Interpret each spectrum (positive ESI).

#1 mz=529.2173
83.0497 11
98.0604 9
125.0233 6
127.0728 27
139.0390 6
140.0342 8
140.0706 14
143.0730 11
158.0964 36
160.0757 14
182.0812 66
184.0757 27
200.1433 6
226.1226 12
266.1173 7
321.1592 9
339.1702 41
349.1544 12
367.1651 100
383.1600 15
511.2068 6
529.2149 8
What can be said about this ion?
Tentative formulas, best first: C27H33N2O9+ 0.48. Losses from the precursor: C6H10O4 to 383.1600, C6H10O5 to 367.1651, C6H12O6 to 349.1544. Low-mass fragments fit 160.0757 C10H10NO+, 158.0964 C11H12N+, 140.0706 C7H10NO2+, 140.0342 C6H6NO3+, 139.0390 C7H7O3+, 125.0233 C6H5O3+, 98.0604 C5H8NO+, 83.0497 C5H7O+. tR 664 s.

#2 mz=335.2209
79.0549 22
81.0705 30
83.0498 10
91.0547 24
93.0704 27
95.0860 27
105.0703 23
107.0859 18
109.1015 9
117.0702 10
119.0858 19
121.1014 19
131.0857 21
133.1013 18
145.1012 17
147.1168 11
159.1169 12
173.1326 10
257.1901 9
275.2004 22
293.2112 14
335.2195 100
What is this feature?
Losses from the precursor: C2H2O to 293.2112, C2H4O2 to 275.2004. Low-mass fragments fit 173.1326 C13H17+, 159.1169 C12H15+, 147.1168 C11H15+, 145.1012 C11H13+, 133.1013 C10H13+, 131.0857 C10H11+, 121.1014 C9H13+, 119.0858 C9H11+, 117.0702 C9H9+, 109.1015 C8H13+, 107.0859 C8H11+, 105.0703 C8H9+, 95.0860 C7H11+, 93.0704 C7H9+, 91.0547 C7H7+. Commonly read as 91.0547 (benzyl or tropylium), though other structures fit. tR 657 s.

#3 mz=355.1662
79.0549 26 C6H7+
81.0705 53 C6H9+
83.0498 49 C5H7O+
86.0970 25 C5H12N+
91.0547 36 C7H7+
93.0704 26 C7H9+
95.0860 51 C7H11+
100.0398 30 C4H6NO2+
105.0703 36 C8H9+
107.0859 20 C8H11+
109.0651 22 C7H9O+
109.1015 23 C8H13+
119.0857 22 C9H11+
139.0390 40 C7H7O3+
159.0920 24 C10H11N2+
160.0756 28 C10H10NO+
196.0063 24
202.0861 39 C12H12NO2+
245.1169 35 C15H17O3+
321.2617 100
339.2720 27
339.3446 22
Identity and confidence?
Tentative composition C20H23N2O4+. A better scan would help confirm this. Estimated probability 0.61. tR 680 s.

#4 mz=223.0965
79.0548 14 C6H7+
81.0705 17 C6H9+
91.0547 8 C7H7+
93.0704 29 C7H9+
95.0860 17 C7H11+
107.0859 20 C8H11+
109.1015 10 C8H13+
121.0650 8 C8H9O+
121.1013 15 C9H13+
131.0856 9 C10H11+ (loss of C2H4O4)
135.0805 9 C9H11O+ (loss of C3H4O3)
145.1012 8 C11H13+ (loss of CH2O4)
149.0234 100 C8H5O3+ (loss of C4H10O)
163.1481 16
165.0698 11
177.0547 12 C10H9O3+ (loss of C2H6O)
179.1180 15
180.0935 10
187.1481 11
195.1176 14
205.1585 9
208.0882 20
Annotation?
Likely formula C12H14O4 ([M+H]+, ion C12H15O4+). Estimated probability 0.74. tR 652 s.
Structure candidates for C12H14O4 [M+H]+, most likely first: Diethyl phthalate, CCOC(=O)c1ccccc1C(=O)OCC, p=25%; something else, p=75%

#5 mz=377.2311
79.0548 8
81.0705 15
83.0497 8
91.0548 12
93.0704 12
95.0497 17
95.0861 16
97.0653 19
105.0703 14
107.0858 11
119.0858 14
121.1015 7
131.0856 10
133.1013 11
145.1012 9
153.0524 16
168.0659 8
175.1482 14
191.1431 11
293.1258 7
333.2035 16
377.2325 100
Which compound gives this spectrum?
Low-mass fragments fit 168.0659 C8H10NO3+, 145.1012 C11H13+, 133.1013 C10H13+, 131.0856 C10H11+, 121.1015 C9H13+, 119.0858 C9H11+, 107.0858 C8H11+, 105.0703 C8H9+, 97.0653 C6H9O+, 95.0861 C7H11+, 95.0497 C6H7O+, 93.0704 C7H9+, 91.0548 C7H7+, 83.0497 C5H7O+, 81.0705 C6H9+, 79.0548 C6H7+. Commonly read as 91.0548 (benzyl or tropylium), though other structures fit. tR 649 s.

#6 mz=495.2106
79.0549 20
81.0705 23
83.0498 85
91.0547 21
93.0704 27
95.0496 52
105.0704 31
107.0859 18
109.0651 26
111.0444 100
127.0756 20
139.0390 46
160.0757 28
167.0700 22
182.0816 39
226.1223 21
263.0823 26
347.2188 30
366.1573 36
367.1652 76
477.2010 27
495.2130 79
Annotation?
Losses from the precursor: H2O to 477.2010. Low-mass fragments fit 139.0390 C7H7O3+, 127.0756 C7H11O2+, 111.0444 C6H7O2+, 109.0651 C7H9O+, 107.0859 C8H11+, 105.0704 C8H9+, 95.0496 C6H7O+, 93.0704 C7H9+, 91.0547 C7H7+, 81.0705 C6H9+. Commonly read as 91.0547 (benzyl or tropylium), though other structures fit. tR 649 s.

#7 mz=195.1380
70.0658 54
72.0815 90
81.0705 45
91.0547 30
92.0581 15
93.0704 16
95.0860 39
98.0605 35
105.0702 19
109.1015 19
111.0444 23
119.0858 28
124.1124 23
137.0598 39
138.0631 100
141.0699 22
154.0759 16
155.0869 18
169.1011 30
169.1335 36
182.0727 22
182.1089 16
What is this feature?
Low-mass fragments fit 124.1124 C8H14N+, 119.0858 C9H11+, 111.0444 C6H7O2+, 109.1015 C8H13+, 105.0702 C8H9+, 95.0860 C7H11+, 93.0704 C7H9+, 91.0547 C7H7+. Commonly read as 91.0547 (benzyl or tropylium), though other structures fit. tR 660 s.

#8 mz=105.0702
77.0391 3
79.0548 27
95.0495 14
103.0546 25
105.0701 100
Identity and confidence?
The ion is C8H9+. tR 648 s.

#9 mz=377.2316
75.0447 36 C3H7O2+
79.0548 21 C6H7+
91.0547 38 C7H7+
93.0704 26 C7H9+
95.0860 20 C7H11+
105.0703 43 C8H9+
119.0857 31 C9H11+
131.0856 32 C10H11+
133.1012 21 C10H13+
145.1012 33 C11H13+
147.1167 20 C11H15+
187.1481 26 C14H19+
205.0761 43
206.0794 86
229.1587 21 C16H21O+
233.0702 20
234.0742 53
251.0814 41
252.0847 89
279.0764 29
280.0796 92
377.2319 100 C22H33O5+ precursor
What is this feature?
Tentative composition C22H33O5+. Estimated probability 0.74. tR 677 s.

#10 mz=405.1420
71.0498 13 C4H7O+
83.0497 53 C5H7O+
84.0530 16
85.0653 16 C5H9O+
89.0602 14
91.0547 16 C7H7+
105.0702 16 C8H9+
107.0859 28 C8H11+
108.0892 16
109.0652 38 C7H9O+
110.0684 21
125.0962 28 C8H13O+
126.0996 19
139.0390 60 C7H7O3+
140.0423 41
141.0438 21
167.1067 41 C10H15O2+
168.1100 37
169.1125 18
204.0626 14 C9H11NNaO3+
287.1546 14 C20H19N2+
405.1417 100 C21H22N2NaO5+ precursor
Identity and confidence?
Likely formula C21H22N2O5 ([M+Na]+, ion C21H22N2NaO5+). A better scan would help confirm this. Estimated probability 0.71. tR 647 s.

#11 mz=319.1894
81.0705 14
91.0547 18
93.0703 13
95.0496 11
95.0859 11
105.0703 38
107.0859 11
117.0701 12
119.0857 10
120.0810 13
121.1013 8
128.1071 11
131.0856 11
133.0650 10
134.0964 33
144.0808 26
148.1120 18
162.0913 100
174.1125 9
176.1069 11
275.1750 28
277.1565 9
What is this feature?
Low-mass fragments fit 148.1120 C10H14N+, 144.0808 C10H10N+, 134.0964 C9H12N+, 131.0856 C10H11+, 128.1071 C7H14NO+, 121.1013 C9H13+, 120.0810 C8H10N+, 119.0857 C9H11+, 117.0701 C9H9+, 107.0859 C8H11+, 105.0703 C8H9+, 95.0859 C7H11+, 95.0496 C6H7O+, 93.0703 C7H9+, 91.0547 C7H7+, 81.0705 C6H9+. Commonly read as 91.0547 (benzyl or tropylium), though other structures fit. tR 670 s.

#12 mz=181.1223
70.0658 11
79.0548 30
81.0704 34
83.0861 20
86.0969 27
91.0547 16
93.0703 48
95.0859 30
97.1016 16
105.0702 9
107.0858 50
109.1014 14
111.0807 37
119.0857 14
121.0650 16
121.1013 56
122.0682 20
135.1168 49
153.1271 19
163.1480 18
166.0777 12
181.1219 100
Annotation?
Losses from the precursor: CO to 153.1271, CH2O2 to 135.1168, C2H4O2 to 121.1013. Low-mass fragments fit 135.1168 C10H15+, 121.1013 C9H13+, 121.0650 C8H9O+, 119.0857 C9H11+, 111.0807 C7H11O+, 109.1014 C8H13+, 107.0858 C8H11+, 105.0702 C8H9+, 97.1016 C7H13+, 95.0859 C7H11+, 93.0703 C7H9+, 91.0547 C7H7+, 86.0969 C5H12N+, 83.0861 C6H11+, 81.0704 C6H9+, 79.0548 C6H7+. Commonly read as 91.0547 (benzyl or tropylium), 86.0969 (leucine or isoleucine immonium), though other structures fit. tR 665 s.

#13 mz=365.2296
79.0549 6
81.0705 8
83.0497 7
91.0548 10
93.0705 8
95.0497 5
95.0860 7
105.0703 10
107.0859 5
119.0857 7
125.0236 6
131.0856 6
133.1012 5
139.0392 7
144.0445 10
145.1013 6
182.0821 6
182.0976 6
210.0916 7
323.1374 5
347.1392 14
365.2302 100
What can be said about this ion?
Low-mass fragments fit 145.1013 C11H13+, 139.0392 C7H7O3+, 133.1012 C10H13+, 131.0856 C10H11+, 125.0236 C6H5O3+, 119.0857 C9H11+, 107.0859 C8H11+, 105.0703 C8H9+, 95.0860 C7H11+, 95.0497 C6H7O+, 93.0705 C7H9+, 91.0548 C7H7+, 83.0497 C5H7O+, 81.0705 C6H9+. Commonly read as 91.0548 (benzyl or tropylium), though other structures fit. tR 663 s.

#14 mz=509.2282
70.0658 5 C4H8N+
83.0498 4 C5H7O+
98.0605 18 C5H8NO+
111.0444 6 C6H7O2+
125.0235 6 C6H5O3+
136.0758 5 C8H10NO+
140.0706 17 C7H10NO2+
143.0338 3 C6H7O4+
164.0705 5 C9H10NO2+
182.0813 47 C9H12NO3+
195.1044 4
208.1122 7 C15H14N+
236.1427 3
248.1434 6 C18H18N+
249.1512 4
268.1333 3 C17H18NO2+
290.1539 13 C20H20NO+
308.1644 28 C20H22NO2+
366.1577 3
389.1861 5 C24H25N2O3+
449.2071 35 C26H29N2O5+ (loss of C2H4O2)
509.2284 100 C28H33N2O7+ precursor
Which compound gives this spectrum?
Tentative composition C28H33N2O7+. Estimated probability 0.60. tR 653 s.

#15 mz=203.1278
79.0548 33 C6H7+
81.0705 72 C6H9+
91.0547 54 C7H7+
93.0704 50 C7H9+
95.0860 96 C7H11+
97.1016 61 C7H13+
105.0702 98 C8H9+ (loss of C2H10O4)
107.0859 87 C8H11+ (loss of C2H8O4)
109.1015 75 C8H13+ (loss of C2H6O4)
117.0701 29 C9H9+ (loss of CH10O4)
119.0857 84 C9H11+ (loss of CH8O4)
121.1014 39 C9H13+ (loss of CH6O4)
125.0962 58 C8H13O+ (loss of C2H6O3)
131.0856 32 C10H11+ (loss of H8O4)
133.1012 78
143.0855 27
147.0805 31
147.1168 100
159.1168 36
161.1325 44
175.1482 25
185.1325 33
Annotation?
Likely formula C10H18O4 ([M+H]+, ion C10H19O4+). Estimated probability 0.77. tR 661 s.

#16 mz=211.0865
86.0970 1
167.0606 1 C11H7N2+ (loss of C2H4O)
167.1179 1
169.0760 13 C11H9N2+ (loss of C2H2O)
185.0710 3 C11H9N2O+ (loss of C2H2)
193.0761 17 C13H9N2+ (loss of H2O)
211.0866 100 C13H11N2O+ precursor
Best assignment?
Likely 1-acetyl beta carboline, CC(=O)c1nccc2c1[nH]c1ccccc12 (C13H10N2O, [M+H]+). Estimated probability 0.74. tR 653 s.
Structure candidates for C13H10N2O [M+H]+, most likely first: 1-acetyl beta carboline, CC(=O)c1nccc2c1[nH]c1ccccc12, p=74%; 1-(9H-pyrido[3,4-b]indol-4-yl)ethanone, CC(=O)c1cncc2[nH]c3ccccc3c12, p=5%; something else, p=21%

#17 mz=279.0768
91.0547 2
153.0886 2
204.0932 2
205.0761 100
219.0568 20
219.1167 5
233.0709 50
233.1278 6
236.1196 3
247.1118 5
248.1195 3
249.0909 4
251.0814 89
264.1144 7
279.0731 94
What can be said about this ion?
Tentative formulas, best first: C16H11N2O3+ 0.81. If right, neutral C16H10N2O3, [M+H]+. Assuming C16H11N2O3+: assigned ions: 251.0814 C15H11N2O2+, 233.0709 C15H9N2O+, 205.0761 C14H9N2+. Losses from the precursor: CO to 251.0814, CH2O2 to 233.0709, C2H4O2 to 219.0568, C2H2O3 to 205.0761. tR 644 s.

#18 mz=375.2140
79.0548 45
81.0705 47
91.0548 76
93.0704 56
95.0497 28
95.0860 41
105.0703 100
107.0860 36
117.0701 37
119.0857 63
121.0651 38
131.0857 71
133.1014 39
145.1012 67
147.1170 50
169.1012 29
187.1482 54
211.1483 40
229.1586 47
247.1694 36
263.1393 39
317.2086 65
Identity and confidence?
Low-mass fragments fit 169.1012 C13H13+, 147.1170 C11H15+, 145.1012 C11H13+, 133.1014 C10H13+, 131.0857 C10H11+, 121.0651 C8H9O+, 119.0857 C9H11+, 117.0701 C9H9+, 107.0860 C8H11+, 105.0703 C8H9+, 95.0860 C7H11+, 95.0497 C6H7O+, 93.0704 C7H9+, 91.0548 C7H7+, 81.0705 C6H9+. Commonly read as 91.0548 (benzyl or tropylium), though other structures fit. tR 666 s.

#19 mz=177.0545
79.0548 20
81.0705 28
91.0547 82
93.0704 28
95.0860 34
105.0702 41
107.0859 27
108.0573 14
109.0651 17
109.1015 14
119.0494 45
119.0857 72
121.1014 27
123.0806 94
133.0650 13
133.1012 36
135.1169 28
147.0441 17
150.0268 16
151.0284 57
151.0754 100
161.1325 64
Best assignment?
The ion is C10H9O3+. Much of the strong signal is not assigned to this ion. tR 649 s.

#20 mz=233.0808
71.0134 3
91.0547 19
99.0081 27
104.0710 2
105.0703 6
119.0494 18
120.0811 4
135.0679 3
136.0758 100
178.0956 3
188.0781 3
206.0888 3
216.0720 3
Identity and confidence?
The ion is C13H13O4+. A better scan would help confirm this. Much of the strong signal is not assigned to this ion. tR 668 s.

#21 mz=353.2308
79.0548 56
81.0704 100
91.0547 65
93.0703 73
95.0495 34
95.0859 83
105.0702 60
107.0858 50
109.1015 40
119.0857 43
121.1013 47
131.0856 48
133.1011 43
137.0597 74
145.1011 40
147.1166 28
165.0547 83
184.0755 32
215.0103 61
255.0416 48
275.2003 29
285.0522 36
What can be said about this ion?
Low-mass fragments fit 147.1166 C11H15+, 145.1011 C11H13+, 133.1011 C10H13+, 131.0856 C10H11+, 121.1013 C9H13+, 119.0857 C9H11+, 109.1015 C8H13+, 107.0858 C8H11+, 105.0702 C8H9+, 95.0859 C7H11+, 95.0495 C6H7O+, 93.0703 C7H9+, 91.0547 C7H7+, 81.0704 C6H9+, 79.0548 C6H7+. Commonly read as 91.0547 (benzyl or tropylium), though other structures fit. tR 670 s.

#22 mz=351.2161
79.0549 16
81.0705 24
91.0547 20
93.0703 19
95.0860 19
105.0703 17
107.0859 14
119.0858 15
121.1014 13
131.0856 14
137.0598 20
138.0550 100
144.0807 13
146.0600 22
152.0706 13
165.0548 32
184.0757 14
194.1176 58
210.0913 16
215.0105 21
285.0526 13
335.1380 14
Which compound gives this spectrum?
Tentative composition C20H31O5+. Much of the strong signal is not assigned to this ion. tR 677 s.

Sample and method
Source given for the study: Streptomyces
Acquired on: Q Exactive
Sample: genotype: wild type; extract: methanol
Study: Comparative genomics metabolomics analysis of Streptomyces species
